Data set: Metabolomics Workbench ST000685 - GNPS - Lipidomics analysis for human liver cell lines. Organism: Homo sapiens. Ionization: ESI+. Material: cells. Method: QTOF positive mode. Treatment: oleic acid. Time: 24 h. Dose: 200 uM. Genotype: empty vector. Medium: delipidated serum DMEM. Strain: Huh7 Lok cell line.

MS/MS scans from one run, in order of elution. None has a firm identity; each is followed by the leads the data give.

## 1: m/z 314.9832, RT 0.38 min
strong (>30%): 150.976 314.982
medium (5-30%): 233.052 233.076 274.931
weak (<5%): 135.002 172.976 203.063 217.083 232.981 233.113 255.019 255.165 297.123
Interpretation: Reads as inorganic or metal-containing ion.

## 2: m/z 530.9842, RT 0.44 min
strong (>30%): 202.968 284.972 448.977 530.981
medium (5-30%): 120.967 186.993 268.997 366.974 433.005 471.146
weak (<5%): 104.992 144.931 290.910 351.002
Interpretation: Reads as inorganic or metal-containing ion.

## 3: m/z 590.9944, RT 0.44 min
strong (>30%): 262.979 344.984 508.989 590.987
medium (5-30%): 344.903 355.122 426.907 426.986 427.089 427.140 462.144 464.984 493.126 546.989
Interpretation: Reads as inorganic or metal-containing ion.

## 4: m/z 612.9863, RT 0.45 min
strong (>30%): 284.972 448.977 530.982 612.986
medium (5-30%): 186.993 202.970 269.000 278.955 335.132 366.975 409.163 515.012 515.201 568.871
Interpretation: Reads as inorganic or metal-containing ion.

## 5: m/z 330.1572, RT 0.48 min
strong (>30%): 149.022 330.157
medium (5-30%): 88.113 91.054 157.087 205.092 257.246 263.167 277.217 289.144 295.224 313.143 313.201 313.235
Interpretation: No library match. No confident formula. Low-mass fragments fit 91.054 C7H7+, 88.113 C5H14N+.

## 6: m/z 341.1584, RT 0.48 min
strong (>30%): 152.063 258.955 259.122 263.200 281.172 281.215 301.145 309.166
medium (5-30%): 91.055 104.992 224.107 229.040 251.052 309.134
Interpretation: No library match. No confident formula. Low-mass fragments fit 91.055 C7H7+.

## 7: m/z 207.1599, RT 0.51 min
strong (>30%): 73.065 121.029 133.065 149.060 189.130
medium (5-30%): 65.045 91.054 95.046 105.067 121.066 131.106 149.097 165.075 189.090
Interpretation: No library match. No confident formula. Low-mass fragments fit 73.065 C4H9O+.

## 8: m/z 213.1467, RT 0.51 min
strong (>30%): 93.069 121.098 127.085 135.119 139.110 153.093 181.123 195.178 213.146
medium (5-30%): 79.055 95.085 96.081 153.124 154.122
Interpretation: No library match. No confident formula. Neutral losses: C2H4O2 to 153.124. Low-mass fragments fit 95.085 C7H11+, 93.069 C7H9+.

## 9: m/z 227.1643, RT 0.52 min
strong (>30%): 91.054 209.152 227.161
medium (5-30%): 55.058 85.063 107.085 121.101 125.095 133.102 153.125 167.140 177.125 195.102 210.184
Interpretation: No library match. Ranked ion formulas (unconfirmed): C13H23O3+ (53% of fragment height). Assuming C13H23O3+: main product ions: 209.152 C13H21O2+, 133.102 C10H13+, 125.095 C8H13O+, 121.101 C9H13+, 107.085 C8H11+, 91.054 C7H7+.

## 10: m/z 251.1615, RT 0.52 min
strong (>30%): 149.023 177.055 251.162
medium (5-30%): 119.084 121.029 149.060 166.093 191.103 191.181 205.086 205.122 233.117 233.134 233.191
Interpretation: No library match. No confident formula.

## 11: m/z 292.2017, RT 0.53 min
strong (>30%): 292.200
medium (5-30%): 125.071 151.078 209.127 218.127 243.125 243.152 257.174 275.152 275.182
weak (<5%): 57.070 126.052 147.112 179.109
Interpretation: Ion formula C16H26N3O2+; adduct and structure open. May be an in-source fragment.

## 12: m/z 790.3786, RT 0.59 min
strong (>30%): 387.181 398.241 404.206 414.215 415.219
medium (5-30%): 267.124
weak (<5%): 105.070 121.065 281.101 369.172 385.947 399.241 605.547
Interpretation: Ion C44H56NO12+, likely [2M+NH4]+ of C22H26O6; structure open. Another ion of the same compound would help confirm this.
Peak assignments: 404.206 = C22H30NO6+; 387.181 = C22H27O6+; 267.124 = C14H19O5+

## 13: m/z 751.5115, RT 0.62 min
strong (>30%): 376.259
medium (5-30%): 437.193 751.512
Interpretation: [2M+H]+ of C21H33N3O3; best candidate, uncertain: CC(C)(C)C(=O)Nc1cc(NC(=O)C(C)(C)C)cc(NC(=O)C(C)(C)C)c1. Another ion of the same compound would help confirm this.
Peak assignments: 751.512 = C42H67N6O6+ precursor; 376.259 = C21H34N3O3+

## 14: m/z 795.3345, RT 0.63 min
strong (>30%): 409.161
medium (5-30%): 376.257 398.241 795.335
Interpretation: Ion C44H52NaO12+, likely [2M+Na]+ of C22H26O6; structure open. Another ion of the same compound would help confirm this.
Peak assignments: 795.335 = C44H52NaO12+ precursor; 409.161 = C22H26NaO6+

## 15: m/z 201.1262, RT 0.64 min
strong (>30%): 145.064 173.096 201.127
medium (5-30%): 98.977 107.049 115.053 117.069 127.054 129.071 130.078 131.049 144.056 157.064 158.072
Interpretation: Ion C14H17O+, likely [M+H]+ of C14H16O; structure open.
Peak assignments: 201.127 = C14H17O+ precursor; 173.096 = C12H13O+ loss of C2H4; 158.072 = C11H10O+•; 157.064 = C11H9O+ loss of C3H8; 145.064 = C10H9O+ loss of C4H8; 144.056 = C10H8O+•; 131.049 = C9H7O+ loss of C5H10; 130.078 = C10H10+•; 127.054 = C10H7+ loss of C4H10O; 117.069 = C9H9+ loss of C5H8O; 115.053 = C9H7+ loss of C5H10O; 107.049 = C7H7O+ loss of C7H10

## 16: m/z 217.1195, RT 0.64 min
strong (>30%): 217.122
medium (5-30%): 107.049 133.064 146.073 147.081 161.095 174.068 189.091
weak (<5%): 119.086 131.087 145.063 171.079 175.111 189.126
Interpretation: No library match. No confident formula. Low-mass fragments fit 119.086 C9H11+, 107.049 C7H7O+.

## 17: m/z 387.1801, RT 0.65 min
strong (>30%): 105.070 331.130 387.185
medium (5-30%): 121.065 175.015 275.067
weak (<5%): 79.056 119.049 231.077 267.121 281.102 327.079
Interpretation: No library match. No confident formula. Low-mass fragments fit 121.065 C8H9O+, 105.070 C8H9+.

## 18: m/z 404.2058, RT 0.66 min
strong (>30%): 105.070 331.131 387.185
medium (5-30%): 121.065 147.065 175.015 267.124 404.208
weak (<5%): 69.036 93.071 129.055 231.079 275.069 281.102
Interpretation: Ion formula probably C22H30NO6+.

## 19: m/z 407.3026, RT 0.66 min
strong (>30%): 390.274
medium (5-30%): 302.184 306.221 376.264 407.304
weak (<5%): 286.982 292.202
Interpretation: Ion formula probably C22H39N4O3+. This scan alone may not settle the call.
Peak assignments: 407.304 = C22H39N4O3+ precursor; 390.274 = C22H36N3O3+ loss of NH3

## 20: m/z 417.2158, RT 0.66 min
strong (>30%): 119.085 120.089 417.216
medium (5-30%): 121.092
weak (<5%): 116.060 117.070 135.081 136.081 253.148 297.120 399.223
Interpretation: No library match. No confident formula. Low-mass fragments fit 119.085 C9H11+, 117.070 C9H9+.

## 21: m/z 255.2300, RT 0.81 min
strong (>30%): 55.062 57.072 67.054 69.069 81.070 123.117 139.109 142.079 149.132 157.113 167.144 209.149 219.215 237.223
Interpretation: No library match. No confident formula. Low-mass fragments fit 69.069 C5H9+, 67.054 C5H7+.

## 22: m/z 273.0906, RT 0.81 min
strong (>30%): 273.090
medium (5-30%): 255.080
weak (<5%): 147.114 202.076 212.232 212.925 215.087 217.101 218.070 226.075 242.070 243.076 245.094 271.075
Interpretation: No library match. No confident formula. Neutral losses: H2O to 255.080.

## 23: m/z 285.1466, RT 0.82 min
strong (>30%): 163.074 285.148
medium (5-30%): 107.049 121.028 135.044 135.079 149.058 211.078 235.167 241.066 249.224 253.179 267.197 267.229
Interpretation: Ion formula probably C18H21O3+. This scan alone may not settle the call.
Peak assignments: 285.148 = C18H21O3+ precursor; 163.074 = C10H11O2+ loss of C8H10O; 135.079 = C9H11O+ loss of C9H10O2; 135.044 = C8H7O2+ loss of C10H14O; 121.028 = C7H5O2+ loss of C11H16O; 107.049 = C7H7O+ loss of C11H14O2

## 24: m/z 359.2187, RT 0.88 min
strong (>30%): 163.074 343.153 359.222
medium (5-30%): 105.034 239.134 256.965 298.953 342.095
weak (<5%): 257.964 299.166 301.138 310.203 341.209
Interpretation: Ion formula probably C20H32NaO4+. Another ion of the same compound would help confirm this.
Peak assignments: 359.222 = C20H32NaO4+ precursor; 163.074 = C10H11O2+ loss of C10H21NaO2; 105.034 = C7H5O+

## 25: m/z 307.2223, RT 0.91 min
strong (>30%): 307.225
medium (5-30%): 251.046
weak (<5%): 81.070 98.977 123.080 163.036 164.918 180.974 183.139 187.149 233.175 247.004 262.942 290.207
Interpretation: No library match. No confident formula. Low-mass fragments fit 81.070 C6H9+.

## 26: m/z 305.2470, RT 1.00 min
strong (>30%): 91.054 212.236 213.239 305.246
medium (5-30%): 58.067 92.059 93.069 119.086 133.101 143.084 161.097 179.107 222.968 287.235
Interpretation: Ion formula C20H33O2+; adduct and structure open.

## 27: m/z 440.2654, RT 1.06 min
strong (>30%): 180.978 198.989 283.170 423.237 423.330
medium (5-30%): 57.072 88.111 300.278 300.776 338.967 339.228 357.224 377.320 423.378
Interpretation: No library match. No confident formula. Neutral losses: NH3 to 423.237.

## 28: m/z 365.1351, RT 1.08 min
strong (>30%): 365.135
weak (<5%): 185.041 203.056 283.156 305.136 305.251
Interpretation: Ion formula probably C20H22NaO5+. Another ion of the same compound would help confirm this.

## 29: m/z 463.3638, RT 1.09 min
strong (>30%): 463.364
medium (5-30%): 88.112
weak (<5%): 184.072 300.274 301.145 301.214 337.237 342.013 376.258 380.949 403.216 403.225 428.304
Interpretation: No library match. Ranked ion formulas (unconfirmed): C26H47N4O3+ (58% of fragment height). Low-mass fragments fit 88.112 C5H14N+.
